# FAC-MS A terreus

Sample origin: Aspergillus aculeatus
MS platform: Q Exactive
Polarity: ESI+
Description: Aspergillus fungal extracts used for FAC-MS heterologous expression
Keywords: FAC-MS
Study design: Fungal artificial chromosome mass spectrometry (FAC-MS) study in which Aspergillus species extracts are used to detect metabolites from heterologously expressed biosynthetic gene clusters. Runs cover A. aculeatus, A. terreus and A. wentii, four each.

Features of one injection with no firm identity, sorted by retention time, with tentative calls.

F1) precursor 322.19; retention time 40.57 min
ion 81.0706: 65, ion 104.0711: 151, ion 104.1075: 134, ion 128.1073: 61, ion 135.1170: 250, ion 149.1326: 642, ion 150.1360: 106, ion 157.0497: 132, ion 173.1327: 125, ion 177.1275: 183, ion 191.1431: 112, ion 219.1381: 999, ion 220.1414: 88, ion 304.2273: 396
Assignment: By mass alone: 104.1075 C5H14NO+, 104.0711 C4H10NO2+, 81.0706 C6H9+.

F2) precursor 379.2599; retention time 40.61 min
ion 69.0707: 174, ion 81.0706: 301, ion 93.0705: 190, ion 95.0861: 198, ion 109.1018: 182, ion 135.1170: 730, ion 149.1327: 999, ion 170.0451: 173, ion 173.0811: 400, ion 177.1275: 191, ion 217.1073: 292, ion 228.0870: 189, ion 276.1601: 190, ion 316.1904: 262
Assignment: By mass alone: 109.1018 C8H13+, 95.0861 C7H11+, 93.0705 C7H9+, 81.0706 C6H9+, 69.0707 C5H9+.

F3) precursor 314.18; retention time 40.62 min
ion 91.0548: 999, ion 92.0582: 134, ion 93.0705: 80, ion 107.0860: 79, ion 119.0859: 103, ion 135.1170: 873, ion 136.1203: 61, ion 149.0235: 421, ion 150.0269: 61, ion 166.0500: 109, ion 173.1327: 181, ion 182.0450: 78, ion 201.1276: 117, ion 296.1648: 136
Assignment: By mass alone: 119.0859 C9H11+, 107.0860 C8H11+, 93.0705 C7H9+, 91.0548 C7H7+. Possible markers: 91.0548 (benzyl or tropylium).

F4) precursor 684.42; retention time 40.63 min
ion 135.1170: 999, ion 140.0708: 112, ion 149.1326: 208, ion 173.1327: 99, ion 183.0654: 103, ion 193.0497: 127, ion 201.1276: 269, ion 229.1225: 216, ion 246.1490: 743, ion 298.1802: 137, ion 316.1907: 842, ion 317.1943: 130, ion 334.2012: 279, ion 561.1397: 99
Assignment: No confident match or formula.

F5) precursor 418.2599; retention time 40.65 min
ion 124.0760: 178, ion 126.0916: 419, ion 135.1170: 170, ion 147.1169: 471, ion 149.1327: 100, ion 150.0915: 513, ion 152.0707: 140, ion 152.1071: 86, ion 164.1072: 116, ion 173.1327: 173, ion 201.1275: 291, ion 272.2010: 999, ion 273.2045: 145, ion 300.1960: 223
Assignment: By mass alone: 147.1169 C11H15+, 126.0916 C7H12NO+, 124.0760 C7H10NO+.

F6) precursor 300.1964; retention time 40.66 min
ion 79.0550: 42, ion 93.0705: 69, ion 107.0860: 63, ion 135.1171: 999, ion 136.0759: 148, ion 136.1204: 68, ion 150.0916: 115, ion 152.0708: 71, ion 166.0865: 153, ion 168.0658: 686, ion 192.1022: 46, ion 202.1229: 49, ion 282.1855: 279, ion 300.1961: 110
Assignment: By mass alone: 107.0860 C8H11+, 93.0705 C7H9+.

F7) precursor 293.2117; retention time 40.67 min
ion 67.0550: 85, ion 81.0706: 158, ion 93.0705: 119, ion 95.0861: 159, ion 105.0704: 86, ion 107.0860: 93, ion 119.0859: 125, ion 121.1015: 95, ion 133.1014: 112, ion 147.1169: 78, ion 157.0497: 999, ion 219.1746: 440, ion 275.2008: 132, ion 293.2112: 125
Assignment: By mass alone: 147.1169 C11H15+, 133.1014 C10H13+, 121.1015 C9H13+, 119.0859 C9H11+, 107.0860 C8H11+, 105.0704 C8H9+, 95.0861 C7H11+, 93.0705 C7H9+, 81.0706 C6H9+, 67.0550 C5H7+.

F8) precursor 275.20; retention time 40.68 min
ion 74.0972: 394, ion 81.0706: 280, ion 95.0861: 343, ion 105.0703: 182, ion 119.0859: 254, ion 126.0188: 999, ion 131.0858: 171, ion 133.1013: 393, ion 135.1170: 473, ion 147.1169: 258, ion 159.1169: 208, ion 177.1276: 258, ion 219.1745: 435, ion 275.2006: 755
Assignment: By mass alone: 159.1169 C12H15+, 147.1169 C11H15+, 133.1013 C10H13+, 131.0858 C10H11+, 119.0859 C9H11+, 105.0703 C8H9+, 95.0861 C7H11+, 81.0706 C6H9+, 74.0972 C4H12N+.

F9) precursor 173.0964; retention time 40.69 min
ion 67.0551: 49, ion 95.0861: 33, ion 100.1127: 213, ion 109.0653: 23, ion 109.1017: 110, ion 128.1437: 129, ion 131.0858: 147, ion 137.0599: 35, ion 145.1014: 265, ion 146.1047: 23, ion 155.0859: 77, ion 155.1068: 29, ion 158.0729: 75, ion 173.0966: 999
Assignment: By mass alone: 155.0859 C12H11+, 145.1014 C11H13+, 131.0858 C10H11+, 109.1017 C8H13+, 100.1127 C6H14N+, 95.0861 C7H11+, 67.0551 C5H7+.

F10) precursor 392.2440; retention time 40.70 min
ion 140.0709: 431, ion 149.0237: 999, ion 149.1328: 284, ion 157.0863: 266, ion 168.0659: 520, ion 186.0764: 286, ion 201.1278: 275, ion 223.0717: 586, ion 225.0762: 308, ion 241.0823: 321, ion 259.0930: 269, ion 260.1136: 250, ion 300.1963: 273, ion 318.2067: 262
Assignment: Unknown.

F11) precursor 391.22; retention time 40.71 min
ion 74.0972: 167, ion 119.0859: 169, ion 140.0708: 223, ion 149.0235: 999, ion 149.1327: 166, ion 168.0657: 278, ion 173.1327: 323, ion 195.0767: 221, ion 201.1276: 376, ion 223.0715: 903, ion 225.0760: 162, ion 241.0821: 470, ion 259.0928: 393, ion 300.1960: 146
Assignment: By mass alone: 119.0859 C9H11+, 74.0972 C4H12N+.

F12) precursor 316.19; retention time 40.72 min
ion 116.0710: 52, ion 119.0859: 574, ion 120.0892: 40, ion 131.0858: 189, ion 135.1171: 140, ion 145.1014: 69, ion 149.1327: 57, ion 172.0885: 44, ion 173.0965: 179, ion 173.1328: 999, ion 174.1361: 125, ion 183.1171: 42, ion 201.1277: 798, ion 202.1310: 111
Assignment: By mass alone: 145.1014 C11H13+, 131.0858 C10H11+, 119.0859 C9H11+, 116.0710 C5H10NO2+.

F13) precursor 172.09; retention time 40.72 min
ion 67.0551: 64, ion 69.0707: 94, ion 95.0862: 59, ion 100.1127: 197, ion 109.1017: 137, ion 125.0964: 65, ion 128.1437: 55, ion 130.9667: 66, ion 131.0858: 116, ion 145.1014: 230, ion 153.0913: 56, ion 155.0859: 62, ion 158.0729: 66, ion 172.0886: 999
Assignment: By mass alone: 155.0859 C12H11+, 131.0858 C10H11+, 125.0964 C8H13O+, 109.1017 C8H13+, 95.0862 C7H11+, 69.0707 C5H9+, 67.0551 C5H7+.

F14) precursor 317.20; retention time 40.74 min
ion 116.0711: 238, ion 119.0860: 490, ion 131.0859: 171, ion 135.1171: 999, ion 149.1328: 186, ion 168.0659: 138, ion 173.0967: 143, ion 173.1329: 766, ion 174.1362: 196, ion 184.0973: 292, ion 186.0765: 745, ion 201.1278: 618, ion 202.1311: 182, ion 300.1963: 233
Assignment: By mass alone: 131.0859 C10H11+, 119.0860 C9H11+, 116.0711 C5H10NO2+.

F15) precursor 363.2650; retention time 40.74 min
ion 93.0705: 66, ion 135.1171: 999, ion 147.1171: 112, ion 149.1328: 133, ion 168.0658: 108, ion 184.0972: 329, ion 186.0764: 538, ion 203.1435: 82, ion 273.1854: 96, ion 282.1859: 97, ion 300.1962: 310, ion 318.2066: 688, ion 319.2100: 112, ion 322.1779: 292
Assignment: By mass alone: 147.1171 C11H15+, 93.0705 C7H9+.
